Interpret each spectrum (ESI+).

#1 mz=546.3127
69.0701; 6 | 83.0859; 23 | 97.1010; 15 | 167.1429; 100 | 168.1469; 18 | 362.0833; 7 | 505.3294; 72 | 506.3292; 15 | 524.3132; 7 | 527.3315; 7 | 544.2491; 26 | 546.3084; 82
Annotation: Fragments with one fitting formula: 167.1429 C11H19O+, 97.1010 C7H13+, 83.0859 C6H11+, 69.0701 C5H9+. RT 943 s.

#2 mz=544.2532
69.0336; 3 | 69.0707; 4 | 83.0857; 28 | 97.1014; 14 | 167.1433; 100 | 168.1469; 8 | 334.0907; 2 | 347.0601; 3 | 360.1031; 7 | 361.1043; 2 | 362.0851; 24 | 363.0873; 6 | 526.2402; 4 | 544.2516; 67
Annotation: Fragments with one fitting formula: 167.1433 C11H19O+, 97.1014 C7H13+, 83.0857 C6H11+. RT 945 s.

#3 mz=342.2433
69.0707; 5 C5H9+ | 83.0861; 12 C6H11+ | 95.0866; 3 | 97.1021; 7 C7H13+ | 132.0817; 4 C9H10N+ | 146.0601; 10 C9H8NO+ (C13H24O lost) | 150.0913; 4 C9H12NO+ (C13H20O lost) | 158.0975; 10 C11H12N+ (C11H20O2 lost) | 160.0766; 13 C10H10NO+ (C12H22O lost) | 167.1435; 94 C11H19O+ (C11H13NO lost) | 168.1473; 13 | 286.2187; 3 | 295.1970; 4 | 342.2432; 100 precursor
Annotation: Likely formula C22H31NO2 ([M+H]+, ion C22H32NO2+). (p = 0.72). RT 952 s.

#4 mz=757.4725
81.0703; 3 C6H9+ | 83.0858; 4 C6H11+ | 85.0288; 3 C4H5O2+ | 95.0856; 5 C7H11+ | 97.1017; 3 C7H13+ | 109.1013; 2 C8H13+ | 121.1016; 2 C9H13+ | 129.0542; 2 | 135.1168; 4 C10H15+ | 149.1342; 2 | 169.0490; 3 C8H9O4+ | 195.0013; 2 | 267.1927; 9 C14H28NaO3+ | 315.1048; 50 C12H20NaO8+ | 316.1097; 7 | 333.1158; 7 C12H22NaO9+ | 413.2536; 4 C22H37O7+ | 465.3553; 31 C26H50NaO5+ | 466.3603; 9 | 559.3087; 6 C26H48NaO11+ (C12H22O2 lost) | 603.5352; 19 | 604.5389; 7 | 611.4114; 8 C32H60NaO9+ (C6H10O4 lost) | 757.4695; 100 precursor
Annotation: Likely formula C38H70O13 ([M+Na]+, ion C38H70NaO13+). Likely class: Fatty Acyls. A better scan would help confirm this. (p = 0.92). RT 956 s.
Ranked candidates for C38H70O13 [M+Na]+: CCCCCCCCCCCC(CC(=O)OC(CCCCCCCCC)CC(=O)O)OC1OC(C)C(O)C(O)C1OC1OC(C)C(O)C(O)C1O (in silico): 0.19; not listed: 0.81

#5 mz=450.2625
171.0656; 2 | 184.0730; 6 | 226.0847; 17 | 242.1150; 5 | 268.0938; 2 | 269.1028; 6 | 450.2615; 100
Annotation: Formula candidates: C21H41NO7P+ (100% of fragment height). Top candidate: [M+H]+ of C21H40NO7P. If C21H41NO7P+: fragment formulas: 268.0938 C9H19NO6P+, 242.1150 C8H21NO5P+, 226.0847 C7H17NO5P+, 184.0730 C5H15NO4P+, 171.0656 C8H11O4+. RT 991 s.

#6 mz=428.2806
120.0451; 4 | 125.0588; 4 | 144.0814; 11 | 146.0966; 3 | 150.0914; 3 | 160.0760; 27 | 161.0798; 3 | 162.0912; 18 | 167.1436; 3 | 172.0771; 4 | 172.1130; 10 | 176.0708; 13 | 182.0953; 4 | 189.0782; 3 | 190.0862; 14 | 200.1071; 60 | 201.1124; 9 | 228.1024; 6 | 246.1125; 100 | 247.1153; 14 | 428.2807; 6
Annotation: Formula candidates: C26H38NO4+ (75% of fragment height). Top candidate: [M+H]+ of C26H37NO4. If C26H38NO4+: fragments: 246.1125 C14H16NO3+, 228.1024 C14H14NO2+, 200.1071 C13H14NO+, 190.0862 C11H12NO2+, 176.0708 C10H10NO2+, 172.1130 C12H14N+, 162.0912 C10H12NO+, 160.0760 C10H10NO+, 144.0814 C10H10N+, 120.0451 C7H6NO+. RT 991 s.

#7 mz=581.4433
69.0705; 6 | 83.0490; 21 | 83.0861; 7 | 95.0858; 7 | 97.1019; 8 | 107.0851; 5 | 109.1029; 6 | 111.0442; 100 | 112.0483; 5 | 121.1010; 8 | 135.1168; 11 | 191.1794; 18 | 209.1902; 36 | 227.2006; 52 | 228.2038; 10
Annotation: Formula candidates: C34H61O7+ (78% of fragment height). Top candidate: [M+H]+ of C34H60O7. If C34H61O7+: peaks explained: 227.2006 C14H27O2+, 209.1902 C14H25O+, 191.1794 C14H23+, 135.1168 C10H15+, 121.1010 C9H13+, 111.0442 C6H7O2+, 107.0851 C8H11+, 97.1019 C7H13+, 95.0858 C7H11+, 83.0861 C6H11+, 83.0490 C5H7O+, 69.0705 C5H9+. RT 1041 s.

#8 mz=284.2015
130.0654; 2 | 144.0809; 7 C10H10N+ (C9H16O lost) | 145.0875; 2 | 172.0770; 3 | 173.0841; 59 C11H11NO+• | 174.0890; 9 | 184.0759; 7 C12H10NO+ (C7H16 lost) | 185.0806; 1 | 186.0921; 9 C12H12NO+ (C7H14 lost) | 187.0991; 3 | 198.0923; 7 C13H12NO+ (C6H14 lost) | 199.0989; 3 | 200.1088; 3 | 212.1088; 2 | 213.1134; 2 | 284.2017; 100 precursor
Annotation: Tentatively 3-methyl-2-[(E)-non-2-enyl]-1H-quinolin-4-one, CCCCCCC=CCc1[nH]c2ccccc2c(=O)c1C (C19H25NO, [M+H]+). Likely class: Quinolines and derivatives. (p = 0.62). RT 1049 s.
Ranked candidates for C19H25NO [M+H]+: 3-methyl-2-[(E)-non-2-enyl]-1H-quinolin-4-one, CCCCCCC=CCc1[nH]c2ccccc2c(=O)c1C: 0.62; 2-methyl-3-[(Z)-non-2-enyl]-1H-quinolin-4-one, CCCCCCC=CCc1c(C)[nH]c2ccccc2c1=O: 0.06; not listed: 0.32

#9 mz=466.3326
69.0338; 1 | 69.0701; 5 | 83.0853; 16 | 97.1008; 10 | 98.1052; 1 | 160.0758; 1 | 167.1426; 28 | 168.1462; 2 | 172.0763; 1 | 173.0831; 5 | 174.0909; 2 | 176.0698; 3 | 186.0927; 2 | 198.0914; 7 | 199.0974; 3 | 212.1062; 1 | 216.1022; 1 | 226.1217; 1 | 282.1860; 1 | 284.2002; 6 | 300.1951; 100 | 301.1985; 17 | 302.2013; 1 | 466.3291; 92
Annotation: Formula candidates: C30H44NO3+ (65% of fragment height). Top candidate: [M+H]+ of C30H43NO3. If C30H44NO3+: main product ions: 300.1951 C19H26NO2+, 284.2002 C19H26NO+, 198.0914 C13H12NO+, 167.1426 C11H19O+, 97.1008 C7H13+, 83.0853 C6H11+, 69.0701 C5H9+. RT 1106 s.

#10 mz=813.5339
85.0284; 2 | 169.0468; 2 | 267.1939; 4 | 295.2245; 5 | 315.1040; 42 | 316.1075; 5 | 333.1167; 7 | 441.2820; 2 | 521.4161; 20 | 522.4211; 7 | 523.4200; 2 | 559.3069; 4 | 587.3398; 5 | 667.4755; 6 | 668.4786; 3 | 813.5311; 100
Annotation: Likely formula C42H78O13 ([M+Na]+, ion C42H78NaO13+). RT 1118 s.

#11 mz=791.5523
83.0495; 9 C5H7O+ | 85.0278; 26 C4H5O2+ | 97.1012; 6 C7H13+ | 109.1006; 8 C8H13+ | 111.0432; 18 C6H7O2+ | 121.1006; 4 | 129.0549; 37 C6H9O3+ | 135.1163; 6 C10H15+ | 139.1112; 6 C9H15O+ | 147.0646; 31 C6H11O4+ | 149.1322; 6 C11H17+ | 153.0551; 15 C8H9O3+ | 153.1259; 6 | 157.1213; 5 | 167.1425; 4 C11H19O+ | 171.0639; 11 | 183.0651; 5 C9H11O4+ | 191.1790; 19 C14H23+ | 201.0761; 6 C9H13O5+ | 209.1894; 24 C14H25O+ | 219.2097; 13 | 227.1999; 22 C14H27O2+ | 237.2215; 23 C16H29O+ | 239.0907; 28 C12H15O5+ | 245.2114; 5 C14H29O3+ | 255.2304; 17 | 257.1005; 13 | 273.2410; 6 | 275.1120; 17 C12H19O7+ | 293.1222; 100 | 294.1244; 11 | 499.4341; 20 | 500.4355; 6
Annotation: Likely formula C42H78O13 ([M+H]+, ion C42H79O13+). (p = 0.97). RT 1119 s.
Ranked candidates for C42H78O13 [M+H]+: CCCCCCCCCCCCCC(CC(=O)O)OC(=O)CC(CCCCCCCCCCC)OC1OC(C)C(O)C(O)C1OC1OC(C)C(O)C(O)C1O (in silico): 0.09; CCCCCCCCCCCCCC(CC(=O)OC(CCCCCCCCCCC)CC(=O)O)OC1OC(C)C(O)C(O)C1OC1OC(C)C(O)C(O)C1O (in silico): 0.03; not listed: 0.88

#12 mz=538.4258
300.1967; 100 C19H26NO2+ | 301.2001; 21 | 302.2053; 2 | 538.4259; 21 precursor
Annotation: Ion formula probably C35H56NO3+. (p = 0.67). RT 1306 s.

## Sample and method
Sample origin: Burkholderia
Mass spectrometer: impact
This injection: time: 48 h; strain: Burkholderia multivorans CF-1; extract: ethyl acetate; medium: LB
Dataset: Burkholderia trimethoprim LB
Keywords: Burkholderia, Trimethoprim
Repository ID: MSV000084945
